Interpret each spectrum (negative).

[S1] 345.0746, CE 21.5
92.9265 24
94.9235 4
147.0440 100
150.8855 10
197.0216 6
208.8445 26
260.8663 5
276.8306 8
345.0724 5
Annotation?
The ion is C15H18ClO7-. Eluted at 0.9 min.

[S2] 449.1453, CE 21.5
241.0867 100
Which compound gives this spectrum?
Tentative composition C22H25O10-. Another ion of the same compound would help confirm this. (p = 0.79). Eluted at 0.9 min.
Fragment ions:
- m/z 241.0867 C15H13O3-

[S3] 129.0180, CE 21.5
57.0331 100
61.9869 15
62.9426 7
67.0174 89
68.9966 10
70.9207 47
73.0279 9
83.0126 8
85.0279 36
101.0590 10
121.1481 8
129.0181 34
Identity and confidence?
Mass differences fit CO2 to 85.0279. The spectrum may be mixed. Eluted at 0.9 min.

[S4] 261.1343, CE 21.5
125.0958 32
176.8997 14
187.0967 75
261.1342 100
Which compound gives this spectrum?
Tentative composition C12H21O6-. This scan alone may not settle the call. (p = 0.88). Eluted at 0.9 min.
Fragment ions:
- m/z 261.1342 C12H21O6- (precursor)
- m/z 187.0967 C9H15O4- loss of C3H6O2

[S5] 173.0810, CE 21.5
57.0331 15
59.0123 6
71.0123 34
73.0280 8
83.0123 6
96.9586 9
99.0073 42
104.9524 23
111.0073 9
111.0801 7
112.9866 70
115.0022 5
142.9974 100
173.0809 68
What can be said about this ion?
Reads as inorganic or metal-containing ion. This scan alone may not settle the call. (p = 0.78) The spectrum may be mixed. Eluted at 0.9 min.

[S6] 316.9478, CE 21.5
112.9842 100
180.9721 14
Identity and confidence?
Likely salt cluster ion: C5HO6F6Na2-. (p = 0.95). Eluted at 0.9 min.

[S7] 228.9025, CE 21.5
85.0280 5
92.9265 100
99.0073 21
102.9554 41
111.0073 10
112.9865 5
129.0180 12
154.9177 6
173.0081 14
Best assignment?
Reads as inorganic or metal-containing ion. (p = 0.80). Eluted at 0.9 min.

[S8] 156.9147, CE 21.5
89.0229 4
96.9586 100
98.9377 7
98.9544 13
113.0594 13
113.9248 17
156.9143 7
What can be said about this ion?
Reads as inorganic or metal-containing ion. (p = 0.80). Eluted at 0.9 min.

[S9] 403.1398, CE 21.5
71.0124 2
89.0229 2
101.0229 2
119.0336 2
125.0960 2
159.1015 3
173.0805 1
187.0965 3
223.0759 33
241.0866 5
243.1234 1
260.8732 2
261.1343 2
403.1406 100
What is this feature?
Likely formula C21H24O8 ([M-H]-, ion C21H23O8-). (p = 0.82). Eluted at 0.9 min.
Fragment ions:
- m/z 403.1406 C21H23O8- (precursor)
- m/z 241.0866 C15H13O3- loss of C6H10O5
- m/z 223.0759 C15H11O2- loss of C6H12O6
- m/z 187.0965 C9H15O4-

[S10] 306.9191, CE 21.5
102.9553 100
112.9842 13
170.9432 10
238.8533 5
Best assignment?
Reads as inorganic or metal-containing ion. (p = 0.80). Eluted at 0.9 min.

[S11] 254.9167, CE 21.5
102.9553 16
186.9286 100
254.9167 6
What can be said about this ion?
Reads as inorganic or metal-containing ion. (p = 0.80). Eluted at 0.9 min.

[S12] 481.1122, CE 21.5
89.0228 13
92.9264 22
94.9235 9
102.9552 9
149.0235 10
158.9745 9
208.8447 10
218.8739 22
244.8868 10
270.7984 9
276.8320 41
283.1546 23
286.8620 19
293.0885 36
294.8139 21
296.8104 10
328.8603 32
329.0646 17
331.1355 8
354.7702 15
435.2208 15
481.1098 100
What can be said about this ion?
Tentative composition C19H26ClO12-. This scan alone may not settle the call. Some main peaks are unassigned, so the spectrum may be mixed. Eluted at 0.9 min.

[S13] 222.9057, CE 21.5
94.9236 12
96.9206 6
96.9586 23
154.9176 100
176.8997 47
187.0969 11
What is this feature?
Reads as inorganic or metal-containing ion. (p = 0.80). Eluted at 0.9 min.

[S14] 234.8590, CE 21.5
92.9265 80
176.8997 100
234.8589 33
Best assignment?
Reads as inorganic or metal-containing ion. (p = 0.80). Eluted at 0.9 min.

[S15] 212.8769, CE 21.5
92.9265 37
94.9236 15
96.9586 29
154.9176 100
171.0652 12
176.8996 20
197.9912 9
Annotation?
Reads as inorganic or metal-containing ion. (p = 0.80). Eluted at 0.9 min.

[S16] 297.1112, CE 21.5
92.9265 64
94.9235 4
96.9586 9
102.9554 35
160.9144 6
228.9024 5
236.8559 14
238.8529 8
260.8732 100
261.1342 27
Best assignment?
Tentative composition C12H22ClO6-. Another ion of the same compound would help confirm this. Some main peaks are unassigned, so the spectrum may be mixed. The spectrum may be mixed. Eluted at 0.9 min.

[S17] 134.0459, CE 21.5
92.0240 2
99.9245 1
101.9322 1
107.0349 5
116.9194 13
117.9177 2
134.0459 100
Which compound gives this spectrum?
Tentative composition C4H8NO4-. This scan alone may not settle the call. Eluted at 0.9 min.

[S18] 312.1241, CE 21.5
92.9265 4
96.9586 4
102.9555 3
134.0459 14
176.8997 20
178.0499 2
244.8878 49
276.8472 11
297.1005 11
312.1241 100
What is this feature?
The ion is C18H18NO4-. Eluted at 0.9 min.

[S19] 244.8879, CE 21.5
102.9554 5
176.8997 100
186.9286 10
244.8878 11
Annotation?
Reads as inorganic or metal-containing ion. (p = 0.80). Eluted at 0.9 min.

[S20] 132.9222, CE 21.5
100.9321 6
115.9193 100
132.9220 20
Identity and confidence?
Reads as inorganic or metal-containing ion. This scan alone may not settle the call. (p = 0.78). Eluted at 0.9 min.

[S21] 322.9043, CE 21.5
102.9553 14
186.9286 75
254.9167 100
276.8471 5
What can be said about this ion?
Reads as inorganic or metal-containing ion. (p = 0.80). Eluted at 0.9 min.

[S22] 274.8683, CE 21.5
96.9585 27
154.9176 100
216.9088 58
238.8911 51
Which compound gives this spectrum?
Reads as inorganic or metal-containing ion. (p = 0.80). Eluted at 0.9 min.

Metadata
Sample origin: Solanum lycopersicum
Instrument: Thermo Q Exactive Plus Orbitrap
Study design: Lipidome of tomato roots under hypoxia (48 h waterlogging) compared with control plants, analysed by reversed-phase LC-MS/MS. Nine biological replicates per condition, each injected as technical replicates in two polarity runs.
Sample: method: C30 reversed phase, negative mode; treatment: hypoxia (48 h waterlogging); extract: isopropanol/chloroform/methanol lipid extraction; material: roots; strain: Moneymaker
Study: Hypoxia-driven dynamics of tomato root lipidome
